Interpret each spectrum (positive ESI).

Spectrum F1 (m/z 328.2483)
135.0804 = 100;
328.2490 = 34 "C18H34NO4+ (precursor)";
85.0286 = 25 "C4H5O2+";
234.1126 = 25;
176.1282 = 23 "C8H18NO3+";
173.0962 = 10 "C12H13O+";
107.0492 = 9 "C7H7O+";
269.1750 = 6 "C15H25O4+";
293.1749 = 4;
99.0441 = 4;
161.0960 = 4;
310.1462 = 4;
107.0856 = 3;
282.1496 = 3
ID: Ion formula C18H34NO4+; adduct and structure open. This scan alone may not settle the call. Retention time: 8.2 min.

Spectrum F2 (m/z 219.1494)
219.1489 = 100 "C13H19N2O+ (precursor)";
94.0651 = 80 "C6H8N+";
137.0709 = 48 "C7H9N2O+";
159.1168 = 26 "C12H15+";
177.1273 = 20 "C12H17O+";
173.1324 = 18;
201.1271 = 15;
145.1011 = 14 "C11H13+";
201.1636 = 11;
105.0698 = 11 "C8H9+";
131.0854 = 11 "C10H11+";
161.0962 = 10 "C11H13O+";
121.1011 = 10;
161.1326 = 10 "C12H17+"
ID: [M+H]+ of C13H18N2O, probably 1-cyclohexyl-3-phenylurea, O=C(Nc1ccccc1)NC1CCCCC1. Class: Benzene and substituted derivatives. Retention time: 8.4 min.
Chance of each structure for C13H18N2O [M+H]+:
0.77 1-cyclohexyl-3-phenylurea, O=C(Nc1ccccc1)NC1CCCCC1
0.23 something else

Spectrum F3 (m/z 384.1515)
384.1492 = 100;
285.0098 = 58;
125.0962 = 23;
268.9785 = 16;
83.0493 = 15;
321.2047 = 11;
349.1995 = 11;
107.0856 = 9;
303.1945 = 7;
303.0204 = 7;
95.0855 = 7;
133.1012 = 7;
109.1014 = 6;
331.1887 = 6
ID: Likely siloxane background ion. This scan alone may not settle the call. Retention time: 8.4 min.

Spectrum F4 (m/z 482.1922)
422.1710 = 100 "C23H24N3O5+";
404.1604 = 53 "C23H22N3O4+";
482.1891 = 39 "C25H28N3O7+ (precursor)";
450.1656 = 26 "C24H24N3O6+";
362.1497 = 23 "C21H20N3O3+";
389.1376 = 12 "C24H21O5+";
380.1601 = 11 "C21H22N3O4+";
376.1660 = 8 "C22H22N3O3+";
432.1549 = 7 "C24H22N3O5+";
440.1819 = 6 "C23H26N3O6+";
109.1012 = 6 "C8H13+";
447.1902 = 6;
320.1390 = 5 "C19H18N3O2+";
386.1498 = 5 "C23H20N3O3+"
ID: Ion C25H28N3O7+, likely [M+H]+ of C25H27N3O7; structure open. Retention time: 8.2 min.

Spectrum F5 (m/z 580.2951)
83.0493 = 100 "C5H7O+";
169.0859 = 42 "C9H13O3+";
155.0703 = 41 "C8H11O3+";
101.0597 = 33 "C5H9O2+";
87.0440 = 23 "C4H7O2+";
187.0962 = 15 "C9H15O4+";
173.0808 = 14 "C8H13O4+";
95.0855 = 11 "C7H11+";
145.1012 = 11 "C11H13+";
121.1009 = 10;
81.0699 = 10 "C6H9+";
109.0645 = 9 "C7H9O+";
93.0699 = 8 "C7H9+";
95.0492 = 8 "C6H7O+"
ID: Ion C26H46NO13+, likely [M+NH4]+ of C26H42O13; structure open. Retention time: 9.2 min.

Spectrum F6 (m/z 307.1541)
307.1545 = 100 "C17H23O5+ (precursor)";
289.2166 = 55;
229.1225 = 36 "C15H17O2+";
233.0809 = 16 "C13H13O4+";
261.1490 = 15 "C16H21O3+";
289.1808 = 12;
109.0648 = 11 "C7H9O+";
107.0856 = 10 "C8H11+";
109.1012 = 9 "C8H13+";
81.0700 = 9 "C6H9+";
261.2219 = 8;
205.0860 = 8 "C12H13O3+";
95.0855 = 7 "C7H11+";
105.0699 = 7 "C8H9+"
ID: Ion C17H23O5+, likely [M+H]+ of C17H22O5; structure open. Retention time: 8.9 min.

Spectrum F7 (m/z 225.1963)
225.1961 = 100 "C13H25N2O+ (precursor)";
100.1120 = 37 "C6H14N+";
143.1178 = 8 "C7H15N2O+";
83.0856 = 5 "C6H11+";
179.1429 = 5 "C12H19O+";
123.0803 = 4;
109.0648 = 3 "C7H9O+";
207.1379 = 3;
107.0855 = 2 "C8H11+";
181.1221 = 2;
95.0855 = 2 "C7H11+";
111.0440 = 2;
121.1010 = 2;
109.1012 = 2 "C8H13+"
ID: [M+H]+ of C13H24N2O; best candidate, uncertain: Dicyclohexylurea, O=C(NC1CCCCC1)NC1CCCCC1. Retention time: 8.5 min.
Chance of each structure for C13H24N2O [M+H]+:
0.70 Dicyclohexylurea, O=C(NC1CCCCC1)NC1CCCCC1
0.30 something else

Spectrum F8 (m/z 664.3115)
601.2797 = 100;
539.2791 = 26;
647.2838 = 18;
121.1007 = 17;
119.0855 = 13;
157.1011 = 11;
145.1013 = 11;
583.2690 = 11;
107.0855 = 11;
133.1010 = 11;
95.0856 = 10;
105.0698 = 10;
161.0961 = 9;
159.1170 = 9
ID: Mass differences fit NH3 to 647.2838. Tentative formulas, best first: C37H46NO10+, score 0.75. If C37H46NO10+: main product ions: 647.2838 C37H43O10+, 601.2797 C36H41O8+, 583.2690 C36H39O7+, 539.2791 C35H39O5+, 161.0961 C11H13O+, 159.1170 C12H15+, 157.1011 C12H13+, 145.1013 C11H13+, 133.1010 C10H13+, 119.0855 C9H11+, 107.0855 C8H11+, 105.0698 C8H9+, 95.0856 C7H11+. Retention time: 9.1 min.

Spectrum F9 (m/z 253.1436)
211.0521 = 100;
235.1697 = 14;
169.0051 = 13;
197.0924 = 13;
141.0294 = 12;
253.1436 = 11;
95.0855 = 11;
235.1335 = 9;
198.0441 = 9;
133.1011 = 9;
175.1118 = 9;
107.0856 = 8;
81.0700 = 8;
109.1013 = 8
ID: Ion formula C14H21O4+; adduct and structure open. Some main peaks are unassigned, so the spectrum may be mixed. Retention time: 8.4 min.

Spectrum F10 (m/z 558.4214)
117.0910 = 100 "C6H13O2+";
175.1329 = 41 "C9H19O3+";
233.1748 = 16 "C12H25O4+";
115.0754 = 13 "C6H11O2+";
99.0804 = 5 "C6H11O+";
291.2164 = 4;
101.0960 = 3;
541.3954 = 3;
447.3454 = 2;
523.2294 = 2;
97.0649 = 2;
95.0855 = 2
ID: [M+NH4]+ of C27H56O10; best candidate, uncertain: PPG (9), CC(O)COC(C)COC(C)COC(C)COC(C)COC(C)COC(C)COC(C)COC(C)CO. Class: Organooxygen compounds. Retention time: 8.5 min.
Chance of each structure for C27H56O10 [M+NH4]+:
0.67 PPG (9), CC(O)COC(C)COC(C)COC(C)COC(C)COC(C)COC(C)COC(C)COC(C)CO
0.33 something else

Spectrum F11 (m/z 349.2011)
349.2007 = 100 "C20H29O5+ (precursor)";
331.1912 = 74 "C20H27O4+";
289.1793 = 53 "C18H25O3+";
285.1858 = 52 "C19H25O2+";
313.1810 = 38;
303.1955 = 37 "C19H27O3+";
133.1011 = 37 "C10H13+";
161.0960 = 36 "C11H13O+";
95.0856 = 35 "C7H11+";
107.0855 = 35 "C8H11+";
109.1012 = 34 "C8H13+";
121.1013 = 32;
81.0700 = 31 "C6H9+";
93.0699 = 30 "C7H9+"
ID: Ion C20H29O5+, likely [M+H]+ of C20H28O5; structure open. Retention time: 8.9 min.

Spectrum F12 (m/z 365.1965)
127.1229 = 100;
347.1848 = 45 "C20H27O5+";
107.0856 = 39 "C8H11+";
348.1873 = 37;
95.0855 = 32 "C7H11+";
159.1169 = 31 "C12H15+";
301.1796 = 29 "C19H25O3+";
145.1011 = 29 "C11H13+";
365.1914 = 28 "C20H29O6+ (precursor)";
81.0701 = 28 "C6H9+";
125.0959 = 28 "C8H13O+";
121.1012 = 28;
133.1010 = 27 "C10H13+";
109.0648 = 27 "C7H9O+"
ID: Tentative composition C20H29O6+. Retention time: 8.4 min.

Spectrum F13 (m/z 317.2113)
317.2112 = 100 "C20H29O3+ (precursor)";
299.1644 = 63;
299.2005 = 58 "C20H27O2+";
159.1169 = 47 "C12H15+";
271.1693 = 43 "C18H23O2+";
107.0854 = 41 "C8H11+";
133.1010 = 40 "C10H13+";
119.0854 = 39 "C9H11+";
81.0700 = 36 "C6H9+";
299.1283 = 36;
145.1010 = 34 "C11H13+";
95.0855 = 33 "C7H11+";
105.0699 = 33 "C8H9+";
171.1167 = 31 "C13H15+"
ID: Ion formula C20H29O3+; adduct and structure open. Retention time: 8.4 min.

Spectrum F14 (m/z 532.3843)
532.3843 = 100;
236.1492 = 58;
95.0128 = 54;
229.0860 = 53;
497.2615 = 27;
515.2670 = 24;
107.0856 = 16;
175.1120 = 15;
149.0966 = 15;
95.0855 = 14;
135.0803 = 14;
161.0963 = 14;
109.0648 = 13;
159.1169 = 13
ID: Small ions: 159.1169 C12H15+, 109.0648 C7H9O+, 107.0856 C8H11+, 95.0855 C7H11+, 95.0128 C5H3O2+. Retention time: 8.7 min.

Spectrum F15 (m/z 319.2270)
301.1800 = 100;
273.1850 = 67 "C18H25O2+";
319.2270 = 64 "C20H31O3+ (precursor)";
109.1012 = 58 "C8H13+";
107.0856 = 56 "C8H11+";
95.0856 = 55 "C7H11+";
133.1011 = 51 "C10H13+";
81.0700 = 49 "C6H9+";
119.0854 = 48 "C9H11+";
255.1744 = 48 "C18H23O+";
121.1010 = 46;
301.2160 = 44 "C20H29O2+";
145.1012 = 42 "C11H13+";
283.2056 = 42 "C20H27O+"
ID: Ion C20H31O3+, likely [M+H]+ of C20H30O3; structure open. Retention time: 8.7 min.

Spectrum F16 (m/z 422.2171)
83.0493 = 100 "C5H7O+";
101.0598 = 75 "C5H9O2+";
183.1016 = 16 "C10H15O3+";
201.1115 = 11 "C10H17O4+";
387.1800 = 10 "C22H27O6+";
405.1861 = 10;
169.0862 = 9 "C9H13O3+";
387.2183 = 8;
369.1699 = 7 "C22H25O5+";
359.1851 = 7 "C21H27O5+";
422.2182 = 7 "C22H32NO7+ (precursor)";
87.0441 = 7 "C4H7O2+";
187.0964 = 6 "C9H15O4+";
369.2077 = 5
ID: Ion C22H32NO7+, likely [M+NH4]+ of C22H28O7; structure open. Retention time: 8.2 min.
Chance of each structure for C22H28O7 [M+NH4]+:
0.18 Scytalidic-acid, CCCCCC1CC2=C(CC(O)(CCCC)CC3=C1C(=O)OC3=O)C(=O)OC2=O
0.82 something else

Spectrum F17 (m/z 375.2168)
375.2164 = 100 "C22H31O5+ (precursor)";
85.0761 = 51;
357.2064 = 50 "C22H29O4+";
357.1691 = 39;
107.0856 = 32 "C8H11+";
95.0855 = 30 "C7H11+";
154.1462 = 27;
81.0700 = 27 "C6H9+";
119.0855 = 26 "C9H11+";
339.1954 = 25 "C22H27O3+";
145.1012 = 24 "C11H13+";
109.0647 = 24 "C7H9O+";
109.1011 = 24 "C8H13+";
311.2010 = 22 "C21H27O2+"
ID: Ion formula C22H31O5+; adduct and structure open. Retention time: 8.3 min.
Chance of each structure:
0.19 Akaeolide, CCCC1C(=O)C2CCC3(C)CC(C)C(O3)C(O)C=C(C)C(=O)CC1OC2=O as [M+H-H2O]+
0.03 CCC1C(C(C)C)C(O)C2OC23C2(C)CCC4=C(COC4=O)C2CC2OC213 as [M+H]+
0.78 something else

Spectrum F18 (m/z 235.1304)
235.1315 = 100 "C12H20NaO3+ (precursor)";
151.0753 = 19 "C9H11O2+";
175.1480 = 16;
207.1378 = 13;
217.1586 = 9;
119.0854 = 9 "C9H11+";
133.1011 = 9 "C10H13+";
157.1012 = 8 "C12H13+";
107.0854 = 7 "C8H11+";
105.0698 = 7 "C8H9+";
175.1120 = 7 "C12H15O+";
81.0700 = 6 "C6H9+";
161.0961 = 6 "C11H13O+";
95.0855 = 6 "C7H11+"
ID: Tentative composition C12H20NaO3+. Retention time: 8.6 min.

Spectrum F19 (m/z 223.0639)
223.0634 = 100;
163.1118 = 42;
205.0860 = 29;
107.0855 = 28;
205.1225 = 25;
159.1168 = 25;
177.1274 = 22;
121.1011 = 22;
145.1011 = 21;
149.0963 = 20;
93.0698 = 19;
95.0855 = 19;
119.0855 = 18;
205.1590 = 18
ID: Small ions: 119.0855 C9H11+, 107.0855 C8H11+, 95.0855 C7H11+, 93.0698 C7H9+. Retention time: 8.2 min.

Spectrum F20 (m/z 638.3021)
155.0703 = 100 "C8H11O3+";
87.0442 = 23 "C4H7O2+";
259.1177 = 22 "C12H19O6+";
173.0809 = 17 "C8H13O4+";
345.1545 = 14 "C16H25O8+";
241.1070 = 12 "C12H17O5+";
191.0913 = 7 "C8H15O5+";
277.1281 = 6 "C12H21O7+";
363.1649 = 5 "C16H27O9+";
105.0547 = 4;
431.1905 = 3;
449.2012 = 3
ID: [M+NH4]+ of C28H44O15, probably CC(O)CC(=O)OC(C)CC(=O)OC(C)CC(=O)OC(C)CC(=O)OC(C)CC(=O)OC(C)CC(=O)OC(C)CC(=O)O. Class: Carboxylic acids and derivatives. Retention time: 8.9 min.
Chance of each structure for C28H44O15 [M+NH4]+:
0.75 CC(O)CC(=O)OC(C)CC(=O)OC(C)CC(=O)OC(C)CC(=O)OC(C)CC(=O)OC(C)CC(=O)OC(C)CC(=O)O
0.25 something else

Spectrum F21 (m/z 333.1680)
333.1669 = 100 "C17H26NaO5+ (precursor)";
315.1943 = 30;
149.0960 = 21 "C10H13O+";
233.1172 = 17 "C14H17O3+";
297.1848 = 15;
215.1070 = 13 "C14H15O2+";
107.0856 = 13 "C8H11+";
269.1898 = 12;
95.0855 = 12 "C7H11+";
287.2004 = 12;
119.0855 = 12 "C9H11+";
109.1013 = 12 "C8H13+";
133.1010 = 12 "C10H13+";
121.1011 = 12
ID: Ion formula C17H26NaO5+; adduct and structure open. This ion alone may not settle the call. Retention time: 9.1 min.

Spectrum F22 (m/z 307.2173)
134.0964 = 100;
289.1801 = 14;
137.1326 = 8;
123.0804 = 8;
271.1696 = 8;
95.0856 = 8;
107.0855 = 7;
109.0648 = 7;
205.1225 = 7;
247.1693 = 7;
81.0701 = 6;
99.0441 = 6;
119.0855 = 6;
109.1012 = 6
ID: Small ions: 137.1326 C10H17+, 134.0964 C9H12N+, 119.0855 C9H11+, 109.1012 C8H13+, 107.0855 C8H11+, 99.0441 C5H7O2+, 95.0856 C7H11+, 81.0701 C6H9+. Tentative formulas, best first: C21H27N2+, score 0.25. Retention time: 8.2 min.

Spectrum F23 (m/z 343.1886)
98.9842 = 100 "H4O4P+";
243.0993 = 93 "C8H20O6P+";
143.0104 = 86 "C2H8O5P+";
101.0961 = 58 "C6H13O+";
83.0857 = 49 "C6H11+";
124.9998 = 33 "C2H6O4P+";
199.0729 = 28 "C6H16O5P+";
343.1896 = 27 "C14H32O7P+ (precursor)";
89.0598 = 12 "C4H9O2+";
187.0366 = 9 "C4H12O6P+";
169.0260 = 7 "C4H10O5P+";
311.1968 = 6;
325.1440 = 5;
325.1808 = 4
ID: [M+H]+ of C14H31O7P; best candidate, uncertain: bis(2-butoxyethyl) 2-hydroxyethyl phosphate, CCCCOCCOP(=O)(OCCO)OCCOCCCC. Class: Organic phosphoric acids and derivatives. Retention time: 8.2 min.
Chance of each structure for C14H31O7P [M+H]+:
0.63 bis(2-butoxyethyl) 2-hydroxyethyl phosphate, CCCCOCCOP(=O)(OCCO)OCCOCCCC
0.05 CCCCOCCOCCOP(=O)(O)OCCOCCCC (in silico)
0.32 something else

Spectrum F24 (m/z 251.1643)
251.1642 = 100 "C15H23O3+ (precursor)";
233.1173 = 84;
233.1537 = 84 "C15H21O2+";
137.0597 = 75 "C8H9O2+";
205.1224 = 44 "C13H17O2+";
147.1168 = 30 "C11H15+";
205.1588 = 28 "C14H21O+";
145.1012 = 26 "C11H13+";
107.0856 = 26 "C8H11+";
191.1430 = 24 "C13H19O+";
187.1480 = 24 "C14H19+";
105.0700 = 24 "C8H9+";
215.1430 = 23 "C15H19O+";
121.1012 = 23
ID: Ion C15H23O3+, likely [M+H]+ of C15H22O3; structure open. Retention time: 8.4 min.

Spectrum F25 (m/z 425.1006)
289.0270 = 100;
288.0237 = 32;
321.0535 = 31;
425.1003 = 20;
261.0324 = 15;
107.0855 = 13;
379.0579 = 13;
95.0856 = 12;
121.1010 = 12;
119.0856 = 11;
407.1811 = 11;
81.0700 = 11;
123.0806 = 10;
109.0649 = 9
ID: Mass differences fit C2H6O to 379.0579. Small ions: 119.0856 C9H11+, 109.0649 C7H9O+, 107.0855 C8H11+, 95.0856 C7H11+, 81.0700 C6H9+. Retention time: 8.5 min.

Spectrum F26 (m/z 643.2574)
643.2567 = 100 "C28H44NaO15+ (precursor)";
281.0996 = 45 "C12H18NaO6+";
367.1363 = 31 "C16H24NaO8+";
195.0627 = 27 "C8H12NaO4+";
453.1733 = 14 "C20H30NaO10+";
299.1101 = 14 "C12H20NaO7+";
385.1472 = 14 "C16H26NaO9+";
213.0733 = 11 "C8H14NaO5+";
471.1844 = 9 "C20H32NaO11+";
539.2099 = 7 "C24H36NaO12+";
557.2226 = 7 "C26H37O13+";
121.1012 = 2;
133.1012 = 1;
107.0855 = 1
ID: [M+Na]+ of C28H44O15, probably CC(O)CC(=O)OC(C)CC(=O)OC(C)CC(=O)OC(C)CC(=O)OC(C)CC(=O)OC(C)CC(=O)OC(C)CC(=O)O. Class: Carboxylic acids and derivatives. Retention time: 8.9 min.
Chance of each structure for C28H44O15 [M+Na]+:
0.79 CC(O)CC(=O)OC(C)CC(=O)OC(C)CC(=O)OC(C)CC(=O)OC(C)CC(=O)OC(C)CC(=O)OC(C)CC(=O)O
0.21 something else

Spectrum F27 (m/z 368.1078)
368.1078 = 100 "C16H19FN3O4S+ (precursor)";
290.1299 = 29 "C15H17FN3O2+";
261.0909 = 29 "C10H17N2O4S+";
274.0985 = 13 "C14H13FN3O2+";
333.2062 = 10;
217.1016 = 8 "C14H14FO+";
287.2005 = 7;
315.1956 = 6;
289.1220 = 5 "C15H16FN3O2+•";
202.0774 = 4 "C11H9FN3+";
95.0856 = 3 "C7H11+";
351.2164 = 3;
333.1689 = 3;
119.0857 = 3
ID: [M+H]+ of C16H18FN3O4S; a weak lead is CC(C)c1nc(N(C)S(C)(=O)=O)nc(-c2ccc(F)cc2)c1C(=O)O or something close to it. Retention time: 9.0 min.
Chance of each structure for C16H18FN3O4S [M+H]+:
0.28 CC(C)c1nc(N(C)S(C)(=O)=O)nc(-c2ccc(F)cc2)c1C(=O)O
0.72 something else

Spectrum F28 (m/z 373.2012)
373.2002 = 100 "C22H29O5+ (precursor)";
115.0866 = 44;
355.1908 = 38 "C22H27O4+";
107.0856 = 18 "C8H11+";
119.0856 = 16 "C9H11+";
327.1955 = 14 "C21H27O3+";
95.0857 = 14 "C7H11+";
133.1012 = 14 "C10H13+";
309.1850 = 13 "C21H25O2+";
93.0700 = 12 "C7H9+";
121.1009 = 12;
355.1532 = 11;
161.0964 = 11 "C11H13O+";
313.1801 = 11 "C20H25O3+"
ID: Ion formula C22H29O5+; adduct and structure open. Retention time: 8.8 min.

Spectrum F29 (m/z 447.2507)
84.0809 = 100 "C5H10N+";
235.0979 = 66 "C14H11N4+ from *Cc1ccc(-c2ccccc2-c2nn[nH]n2)cc1";
168.1383 = 61 "C10H18NO+ from *C1(NC(=O)CCCC)CCCC1";
196.1331 = 29 "C11H18NO2+ from *C(=O)C1(NC(=O)CCCC)CCCC1";
207.0913 = 20 "C14H11N2+";
190.0651 = 5 "C14H8N+";
252.1247 = 5 "C14H14N5+ from *NCc1ccc(-c2ccccc2-c2nn[nH]n2)cc1";
180.0804 = 4 "C13H10N+";
107.0854 = 4 "C8H11+";
429.2322 = 4;
95.0856 = 4;
105.0698 = 4;
109.1013 = 3;
121.1013 = 3
ID: [M+H]+ of C25H30N6O2, probably CCCCC(=O)NC1(C(=O)NCc2ccc(-c3ccccc3-c3nn[nH]n3)cc2)CCCC1. Retention time: 8.2 min.
Chance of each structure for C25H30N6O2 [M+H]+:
0.72 CCCCC(=O)NC1(C(=O)NCc2ccc(-c3ccccc3-c3nn[nH]n3)cc2)CCCC1
0.28 something else

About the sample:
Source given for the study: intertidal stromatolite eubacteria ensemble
MS platform: Q Exactive
Study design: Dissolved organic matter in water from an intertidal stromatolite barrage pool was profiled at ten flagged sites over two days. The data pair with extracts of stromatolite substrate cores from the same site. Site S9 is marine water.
Setting: stromatolite barrage pool
Extract: methanol (100%)
Material: pool water (dissolved organic matter)
Site: S5
Method: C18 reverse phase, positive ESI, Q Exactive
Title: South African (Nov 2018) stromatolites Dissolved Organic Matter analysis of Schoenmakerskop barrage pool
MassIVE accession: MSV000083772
